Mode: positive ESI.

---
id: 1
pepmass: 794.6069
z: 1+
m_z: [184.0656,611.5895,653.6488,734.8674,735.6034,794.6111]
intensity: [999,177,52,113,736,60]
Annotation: Ion formula probably C46H85NO7P+. Retention time: 20.2 min.

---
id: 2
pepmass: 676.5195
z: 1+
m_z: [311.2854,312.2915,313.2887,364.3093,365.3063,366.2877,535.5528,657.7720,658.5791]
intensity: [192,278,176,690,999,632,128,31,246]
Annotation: Ion formula probably C37H73NO7P+. What was isolated is the M+2 isotope of that ion. Retention time: 20.2 min.

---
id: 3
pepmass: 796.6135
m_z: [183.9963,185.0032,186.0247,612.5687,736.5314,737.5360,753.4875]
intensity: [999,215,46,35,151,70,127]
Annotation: Ion formula probably C46H85NO7P+. What was isolated is the M+2 isotope of that ion. Retention time: 20.2 min.

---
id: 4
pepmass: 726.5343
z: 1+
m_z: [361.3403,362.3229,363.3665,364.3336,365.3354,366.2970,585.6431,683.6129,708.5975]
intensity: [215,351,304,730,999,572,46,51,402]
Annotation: Ion formula probably C41H75NO7P+. What was isolated is the M+2 isotope of that ion. Retention time: 20.3 min.

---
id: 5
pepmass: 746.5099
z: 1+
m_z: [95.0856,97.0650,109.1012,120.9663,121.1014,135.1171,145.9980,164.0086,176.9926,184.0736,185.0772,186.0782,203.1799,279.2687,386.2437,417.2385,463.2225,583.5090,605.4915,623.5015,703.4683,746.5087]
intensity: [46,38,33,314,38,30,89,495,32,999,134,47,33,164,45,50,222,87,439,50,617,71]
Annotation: Ion formula probably C41H74NNaO7P+. Class: Glycerophospholipids. Retention time: 20.3 min.
Fragment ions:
- 95.0856 C7H11+
- 145.9980 C2H6NNaO3P+
- 164.0086 C2H8NNaO4P+
- 279.2687 C19H35O+
- 386.2437 C18H38NNaO4P+
- 417.2385 C19H39NaO6P+
- 463.2225 C23H37NaO6P+
- 583.5090 C39H67O3+
- 703.4683 C39H69NaO7P+ (C2H5N lost)
- 746.5087 C41H74NNaO7P+ precursor

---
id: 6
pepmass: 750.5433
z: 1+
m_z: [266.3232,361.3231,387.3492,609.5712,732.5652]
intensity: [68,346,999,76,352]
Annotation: Ion formula probably C43H77NO7P+. A better scan would help confirm this. Retention time: 20.3 min.
Fragment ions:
- 387.3492 C26H45NO+•

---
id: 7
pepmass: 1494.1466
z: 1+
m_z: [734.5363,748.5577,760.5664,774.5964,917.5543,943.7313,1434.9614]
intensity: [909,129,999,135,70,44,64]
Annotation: Ion formula probably C80H164N2NaO16P2+. This ion alone may not settle the call. Much of the strong signal is not assigned to this ion. Retention time: 20.4 min.

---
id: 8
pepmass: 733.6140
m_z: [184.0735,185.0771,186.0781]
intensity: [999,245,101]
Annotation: Ion formula probably C41H84N2O6P+. What was isolated is the M+2 isotope of that ion. Retention time: 20.5 min.

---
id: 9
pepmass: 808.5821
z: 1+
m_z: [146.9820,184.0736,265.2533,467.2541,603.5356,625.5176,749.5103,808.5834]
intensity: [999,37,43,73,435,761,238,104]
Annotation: Composition C44H84NNaO8P+; not identified further. Retention time: 20.7 min.
Fragment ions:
- 146.9820 C2H5NaO4P+
- 265.2533 C18H33O+
- 467.2541 C23H41NaO6P+
- 603.5356 C39H71O4+
- 749.5103 C41H75NaO8P+ (C3H9N lost)
- 808.5834 C44H84NNaO8P+ precursor

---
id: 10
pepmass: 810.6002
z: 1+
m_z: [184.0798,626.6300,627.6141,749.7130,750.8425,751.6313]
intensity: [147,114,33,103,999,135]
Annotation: Ion formula probably C46H85NO8P+. A better scan would help confirm this. Much of the strong signal is not assigned to this ion. Retention time: 20.8 min.

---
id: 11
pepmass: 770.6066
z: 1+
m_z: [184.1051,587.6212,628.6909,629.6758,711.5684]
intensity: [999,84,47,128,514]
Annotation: Ion formula probably C44H85NO7P+. Much of the strong signal is not assigned to this ion. Retention time: 20.9 min.

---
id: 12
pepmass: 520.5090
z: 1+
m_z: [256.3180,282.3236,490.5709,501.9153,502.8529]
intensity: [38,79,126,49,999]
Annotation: Ion formula probably C34H66NO2+. Much of the strong signal is not assigned to this ion. Retention time: 20.9 min.

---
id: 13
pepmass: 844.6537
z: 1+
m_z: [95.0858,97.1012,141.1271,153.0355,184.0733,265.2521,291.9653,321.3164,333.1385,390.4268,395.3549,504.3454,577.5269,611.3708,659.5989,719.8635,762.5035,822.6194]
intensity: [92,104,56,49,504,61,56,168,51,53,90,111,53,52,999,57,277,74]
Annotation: Low-mass fragments fit 141.1271 C9H17O+, 97.1012 C7H13+, 95.0858 C7H11+. Retention time: 20.9 min.

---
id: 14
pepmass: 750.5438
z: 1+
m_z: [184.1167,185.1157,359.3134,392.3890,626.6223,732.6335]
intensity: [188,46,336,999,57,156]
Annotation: Tentatively the lipid PE 38:4 (C43H78NO8P, [M+H-H2O]+). A better scan would help confirm this. Retention time: 20.9 min.
Fragment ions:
- 392.3890 C26H50NO+

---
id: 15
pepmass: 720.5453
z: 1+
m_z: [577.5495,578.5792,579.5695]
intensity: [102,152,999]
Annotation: Ion formula probably C39H77NO8P+. What was isolated is the M+2 isotope of that ion. Retention time: 21.0 min.

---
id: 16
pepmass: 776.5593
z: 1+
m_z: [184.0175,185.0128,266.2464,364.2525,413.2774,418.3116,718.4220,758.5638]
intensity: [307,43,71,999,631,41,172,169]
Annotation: Ion formula probably C45H79NO7P+. A better scan would help confirm this. Retention time: 21.0 min.

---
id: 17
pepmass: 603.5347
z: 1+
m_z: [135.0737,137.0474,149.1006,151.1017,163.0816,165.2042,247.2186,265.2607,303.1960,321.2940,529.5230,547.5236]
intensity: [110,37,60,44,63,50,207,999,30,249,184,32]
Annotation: Composition C39H71O4+; not identified further. A better scan would help confirm this. Much of the strong signal is not assigned to this ion. Retention time: 21.1 min.

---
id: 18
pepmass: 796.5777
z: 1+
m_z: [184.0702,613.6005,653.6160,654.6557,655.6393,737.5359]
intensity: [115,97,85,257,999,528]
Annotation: Composition C45H81NO8P+; not identified further. What was isolated is the M+2 isotope of that ion. Retention time: 21.3 min.

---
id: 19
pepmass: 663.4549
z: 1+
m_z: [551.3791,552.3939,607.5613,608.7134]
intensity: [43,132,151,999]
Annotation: Composition C42H64O4P+; not identified further. A better scan would help confirm this. Much of the strong signal is not assigned to this ion. Retention time: 21.3 min.

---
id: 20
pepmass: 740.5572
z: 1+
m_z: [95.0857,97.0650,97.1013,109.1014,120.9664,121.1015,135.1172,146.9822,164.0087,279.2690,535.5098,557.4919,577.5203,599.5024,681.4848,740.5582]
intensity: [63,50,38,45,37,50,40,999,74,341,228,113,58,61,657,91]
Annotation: Ion C40H80NNaO7P+, likely [M+Na]+ of C40H80NO7P; structure open. Retention time: 21.4 min.
Fragment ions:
- 95.0857 C7H11+
- 97.0650 C6H9O+
- 109.1014 C8H13+
- 121.1015 C9H13+
- 135.1172 C10H15+
- 146.9822 C2H5NaO4P+
- 164.0087 C2H8NNaO4P+
- 279.2690 C19H35O+
- 535.5098 C35H67O3+
- 577.5203 C37H69O4+
- 681.4848 C37H71NaO7P+ (C3H9N lost)
- 740.5582 C40H80NNaO7P+ precursor

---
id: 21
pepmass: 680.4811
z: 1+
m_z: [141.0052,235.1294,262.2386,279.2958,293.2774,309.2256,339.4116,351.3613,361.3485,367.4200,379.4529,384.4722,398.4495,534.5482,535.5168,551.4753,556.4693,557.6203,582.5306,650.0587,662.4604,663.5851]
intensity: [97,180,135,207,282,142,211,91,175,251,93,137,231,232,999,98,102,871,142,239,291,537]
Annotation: Composition C42H67NO4P+; not identified further. This ion alone may not settle the call. Much of the strong signal is not assigned to this ion. Retention time: 21.4 min.

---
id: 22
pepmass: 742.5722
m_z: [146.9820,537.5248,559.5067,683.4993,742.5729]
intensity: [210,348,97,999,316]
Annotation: Ion C40H82NNaO7P+, likely [M+Na]+ of C40H82NO7P; structure open. Class: Glycerophospholipids. Retention time: 21.5 min.
Fragment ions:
- 146.9820 C2H5NaO4P+
- 537.5248 C35H69O3+
- 559.5067 C35H68NaO3+
- 683.4993 C37H73NaO7P+ (C3H9N lost)
- 742.5729 C40H82NNaO7P+ precursor

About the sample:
Source: Homo sapiens
Acquired on: LTQ Orbitrap Velos
Preparation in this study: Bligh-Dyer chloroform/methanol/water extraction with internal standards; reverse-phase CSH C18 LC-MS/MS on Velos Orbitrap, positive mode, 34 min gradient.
Sample: strain: HEK293T; treatment: viral protein N plasmid; material: cells; time: 48 h
Data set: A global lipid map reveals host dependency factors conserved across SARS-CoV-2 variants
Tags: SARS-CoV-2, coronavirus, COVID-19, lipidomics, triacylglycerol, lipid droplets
